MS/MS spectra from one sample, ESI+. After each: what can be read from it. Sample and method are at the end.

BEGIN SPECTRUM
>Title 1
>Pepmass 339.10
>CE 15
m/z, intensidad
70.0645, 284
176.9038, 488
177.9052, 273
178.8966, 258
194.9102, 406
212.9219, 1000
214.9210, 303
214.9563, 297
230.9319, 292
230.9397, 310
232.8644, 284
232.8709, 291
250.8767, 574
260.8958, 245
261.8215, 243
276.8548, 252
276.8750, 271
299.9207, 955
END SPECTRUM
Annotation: Fragments with one fitting formula: 70.0645 C4H8N+. It comes off at 0.6 min.

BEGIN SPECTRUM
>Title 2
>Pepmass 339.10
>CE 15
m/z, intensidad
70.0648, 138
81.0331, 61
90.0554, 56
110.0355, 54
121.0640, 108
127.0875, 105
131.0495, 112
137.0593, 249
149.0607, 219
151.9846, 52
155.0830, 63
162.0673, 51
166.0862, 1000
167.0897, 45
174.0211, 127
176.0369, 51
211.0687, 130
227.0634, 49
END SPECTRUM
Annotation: Fragments with one fitting formula: 90.0554 C3H8NO2+, 70.0648 C4H8N+. It comes off at 1.4 min.

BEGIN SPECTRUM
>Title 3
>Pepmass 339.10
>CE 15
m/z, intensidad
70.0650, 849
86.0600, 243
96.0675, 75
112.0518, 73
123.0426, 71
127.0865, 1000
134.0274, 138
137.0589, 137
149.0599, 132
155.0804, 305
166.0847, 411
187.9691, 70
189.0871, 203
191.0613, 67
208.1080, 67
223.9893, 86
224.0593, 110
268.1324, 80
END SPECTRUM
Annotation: Fragments with one fitting formula: 127.0865 C6H11N2O+, 86.0600 C4H8NO+, 70.0650 C4H8N+. It comes off at 1.5 min.

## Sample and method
MS platform: Waters SYNAPT G2-S
